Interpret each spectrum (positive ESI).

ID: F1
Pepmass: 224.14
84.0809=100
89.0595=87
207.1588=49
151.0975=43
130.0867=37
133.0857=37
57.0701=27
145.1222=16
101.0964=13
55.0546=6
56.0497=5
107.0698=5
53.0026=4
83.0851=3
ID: By mass alone: 145.1222 C8H17O2+, 130.0867 C6H12NO2+, 101.0964 C6H13O+, 89.0595 C4H9O2+, 84.0809 C5H10N+, 57.0701 C4H9+, 56.0497 C3H6N+, 55.0546 C4H7+. Formula: undetermined. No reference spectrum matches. Eluted at 16.5 min.

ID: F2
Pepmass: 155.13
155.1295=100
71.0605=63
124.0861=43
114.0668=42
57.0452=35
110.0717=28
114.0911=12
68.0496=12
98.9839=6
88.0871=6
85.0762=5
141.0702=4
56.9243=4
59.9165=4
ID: By mass alone: 114.0911 C6H12NO+, 110.0717 C5H8N3+, 88.0871 C3H10N3+, 85.0762 C4H9N2+, 71.0605 C3H7N2+, 68.0496 C4H6N+, 57.0452 C2H5N2+. Formula: undetermined. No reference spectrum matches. Eluted at 16.3 min.

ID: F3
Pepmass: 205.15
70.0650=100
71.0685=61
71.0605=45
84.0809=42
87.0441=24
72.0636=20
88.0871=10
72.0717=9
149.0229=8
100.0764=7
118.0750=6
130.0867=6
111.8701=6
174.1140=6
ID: By mass alone: 88.0871 C3H10N3+, 84.0809 C5H10N+, 71.0605 C3H7N2+, 70.0650 C4H8N+. Formula: undetermined. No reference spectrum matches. Eluted at 16.4 min.

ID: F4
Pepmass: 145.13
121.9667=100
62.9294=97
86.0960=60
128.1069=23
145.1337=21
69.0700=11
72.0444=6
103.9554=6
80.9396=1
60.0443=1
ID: Formula: undetermined. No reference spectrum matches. Eluted at 16.4 min.

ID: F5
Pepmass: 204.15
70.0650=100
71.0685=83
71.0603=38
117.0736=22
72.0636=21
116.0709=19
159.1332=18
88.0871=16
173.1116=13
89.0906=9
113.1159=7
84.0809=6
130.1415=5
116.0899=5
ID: By mass alone: 84.0809 C5H10N+, 71.0603 C3H7N2+, 70.0650 C4H8N+. Formula: undetermined. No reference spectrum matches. Eluted at 16.5 min.

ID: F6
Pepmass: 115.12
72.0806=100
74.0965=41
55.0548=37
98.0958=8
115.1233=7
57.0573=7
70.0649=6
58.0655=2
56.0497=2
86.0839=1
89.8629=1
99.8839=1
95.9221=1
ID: Formula: undetermined. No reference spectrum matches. Eluted at 16.4 min.

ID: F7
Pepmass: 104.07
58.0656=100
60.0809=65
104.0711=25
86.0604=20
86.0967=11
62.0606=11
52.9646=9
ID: By mass alone: 86.0604 C4H8NO+, 60.0809 C3H10N+, 58.0656 C3H8N+. Formula: undetermined. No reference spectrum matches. Eluted at 16.3 min.

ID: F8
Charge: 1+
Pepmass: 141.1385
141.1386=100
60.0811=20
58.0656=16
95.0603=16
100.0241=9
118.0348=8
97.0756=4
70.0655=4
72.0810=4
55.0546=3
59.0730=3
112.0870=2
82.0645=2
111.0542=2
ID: By mass alone: 97.0756 C5H9N2+, 72.0810 C4H10N+, 70.0655 C4H8N+, 60.0811 C3H10N+, 58.0656 C3H8N+, 55.0546 C4H7+. Formula: undetermined. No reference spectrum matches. Eluted at 16.4 min.

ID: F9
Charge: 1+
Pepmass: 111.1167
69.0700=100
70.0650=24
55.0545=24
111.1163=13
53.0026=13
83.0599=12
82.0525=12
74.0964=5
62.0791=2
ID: By mass alone: 69.0700 C5H9+, 55.0545 C4H7+. Formula: undetermined. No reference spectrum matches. Eluted at 16.3 min.

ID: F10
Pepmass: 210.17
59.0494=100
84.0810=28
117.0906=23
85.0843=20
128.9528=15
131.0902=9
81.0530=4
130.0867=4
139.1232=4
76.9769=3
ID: Formula: undetermined. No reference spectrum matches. Eluted at 16.4 min.

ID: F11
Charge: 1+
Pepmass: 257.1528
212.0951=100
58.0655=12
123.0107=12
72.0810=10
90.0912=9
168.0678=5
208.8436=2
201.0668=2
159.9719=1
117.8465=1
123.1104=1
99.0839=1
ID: By mass alone: 90.0912 C4H12NO+, 72.0810 C4H10N+, 58.0655 C3H8N+. Formula: undetermined. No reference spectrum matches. Eluted at 16.5 min.

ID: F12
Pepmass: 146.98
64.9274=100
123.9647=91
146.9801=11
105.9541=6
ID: Reads as inorganic or metal-containing ion. Eluted at 16.6 min.

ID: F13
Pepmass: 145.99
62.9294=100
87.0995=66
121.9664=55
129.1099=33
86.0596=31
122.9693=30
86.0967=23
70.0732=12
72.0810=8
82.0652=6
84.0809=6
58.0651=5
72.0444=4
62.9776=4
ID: Reads as inorganic or metal-containing ion. This scan alone may not settle the call. Eluted at 16.4 min.

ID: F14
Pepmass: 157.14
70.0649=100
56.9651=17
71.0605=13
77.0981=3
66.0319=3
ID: Formula: undetermined. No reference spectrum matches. Eluted at 16.3 min.

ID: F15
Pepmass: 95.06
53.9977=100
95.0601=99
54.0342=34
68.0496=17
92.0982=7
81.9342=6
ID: By mass alone: 68.0496 C4H6N+, 54.0342 C3H4N+. Formula: undetermined. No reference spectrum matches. Eluted at 16.4 min.

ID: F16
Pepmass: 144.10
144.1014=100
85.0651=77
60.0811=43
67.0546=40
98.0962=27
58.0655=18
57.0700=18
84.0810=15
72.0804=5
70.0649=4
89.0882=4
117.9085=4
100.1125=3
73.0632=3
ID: By mass alone: 98.0962 C6H12N+, 72.0804 C4H10N+, 70.0649 C4H8N+, 60.0811 C3H10N+. Formula: undetermined. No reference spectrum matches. Eluted at 16.3 min.

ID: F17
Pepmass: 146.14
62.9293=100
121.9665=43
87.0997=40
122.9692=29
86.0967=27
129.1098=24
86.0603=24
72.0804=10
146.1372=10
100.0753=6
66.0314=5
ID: By mass alone: 86.0967 C5H12N+, 72.0804 C4H10N+. Formula: undetermined. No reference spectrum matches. Eluted at 16.5 min.

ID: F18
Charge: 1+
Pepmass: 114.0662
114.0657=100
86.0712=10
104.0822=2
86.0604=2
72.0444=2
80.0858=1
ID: By mass alone: 86.0712 C3H8N3+, 86.0604 C4H8NO+, 72.0444 C3H6NO+. Formula: undetermined. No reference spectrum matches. Eluted at 16.4 min.

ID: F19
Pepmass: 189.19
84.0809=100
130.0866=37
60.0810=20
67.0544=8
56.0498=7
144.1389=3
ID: Formula: undetermined. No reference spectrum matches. Eluted at 16.4 min.

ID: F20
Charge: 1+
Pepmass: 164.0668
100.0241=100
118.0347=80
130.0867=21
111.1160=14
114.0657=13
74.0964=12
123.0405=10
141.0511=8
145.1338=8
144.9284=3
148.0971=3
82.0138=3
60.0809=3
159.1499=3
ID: Probably not a sample metabolite as such: magnesium adduct ion, MgC6H10N3O+. Eluted at 16.4 min.

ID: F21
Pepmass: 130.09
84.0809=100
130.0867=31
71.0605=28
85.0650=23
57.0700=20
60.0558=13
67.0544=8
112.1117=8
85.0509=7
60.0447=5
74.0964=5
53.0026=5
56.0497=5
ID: Formula: undetermined. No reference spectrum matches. Eluted at 16.3 min.

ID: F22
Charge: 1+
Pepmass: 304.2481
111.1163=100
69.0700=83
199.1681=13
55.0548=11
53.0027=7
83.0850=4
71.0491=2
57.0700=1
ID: By mass alone: 111.1163 C8H15+, 69.0700 C5H9+. Formula: undetermined. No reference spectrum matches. Eluted at 16.5 min.

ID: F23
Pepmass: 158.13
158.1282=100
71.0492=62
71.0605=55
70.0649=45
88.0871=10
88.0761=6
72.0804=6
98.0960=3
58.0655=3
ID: By mass alone: 98.0960 C6H12N+, 88.0871 C3H10N3+, 88.0761 C4H10NO+, 72.0804 C4H10N+, 71.0605 C3H7N2+, 71.0492 C4H7O+, 70.0649 C4H8N+. Formula: undetermined. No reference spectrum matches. Eluted at 16.3 min.

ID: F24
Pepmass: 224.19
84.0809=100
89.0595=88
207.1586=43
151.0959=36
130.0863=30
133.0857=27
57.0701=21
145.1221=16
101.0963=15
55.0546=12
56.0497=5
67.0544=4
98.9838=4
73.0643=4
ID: Formula: undetermined. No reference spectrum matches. Eluted at 16.6 min.

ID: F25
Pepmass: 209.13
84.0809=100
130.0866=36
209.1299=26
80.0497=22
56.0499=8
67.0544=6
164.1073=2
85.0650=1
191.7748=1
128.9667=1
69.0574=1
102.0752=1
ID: By mass alone: 130.0866 C6H12NO2+, 84.0809 C5H10N+, 80.0497 C5H6N+, 67.0544 C5H7+, 56.0499 C3H6N+. Formula: undetermined. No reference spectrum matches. Eluted at 16.5 min.

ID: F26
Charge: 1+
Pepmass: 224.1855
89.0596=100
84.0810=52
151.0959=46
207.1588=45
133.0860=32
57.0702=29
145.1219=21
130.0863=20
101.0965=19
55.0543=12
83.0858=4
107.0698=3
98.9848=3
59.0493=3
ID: Formula: undetermined. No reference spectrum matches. Eluted at 16.3 min.

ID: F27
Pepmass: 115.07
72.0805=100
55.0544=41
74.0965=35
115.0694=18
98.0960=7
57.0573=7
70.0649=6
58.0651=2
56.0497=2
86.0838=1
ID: Formula: undetermined. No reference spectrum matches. Eluted at 16.4 min.

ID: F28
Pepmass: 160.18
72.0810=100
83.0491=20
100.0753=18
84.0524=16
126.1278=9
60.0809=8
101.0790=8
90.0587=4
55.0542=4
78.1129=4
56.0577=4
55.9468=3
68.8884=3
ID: By mass alone: 72.0810 C4H10N+, 60.0809 C3H10N+. Formula: undetermined. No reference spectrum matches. Eluted at 16.5 min.

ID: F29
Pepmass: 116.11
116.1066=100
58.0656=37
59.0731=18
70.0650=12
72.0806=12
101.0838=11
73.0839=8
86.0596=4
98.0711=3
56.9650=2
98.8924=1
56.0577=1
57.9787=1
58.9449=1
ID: Formula: undetermined. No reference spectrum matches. Eluted at 16.5 min.

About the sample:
Sample origin: Homo sapiens
Acquired on: Q Exactive
Method: pHILIC, Q Exactive, positive mode MS/MS
Material: urine
Extract: chloroform/methanol/water (1:3:1)
Clinical group: resistant hypertension patients
Smoking: ExSmoker
Data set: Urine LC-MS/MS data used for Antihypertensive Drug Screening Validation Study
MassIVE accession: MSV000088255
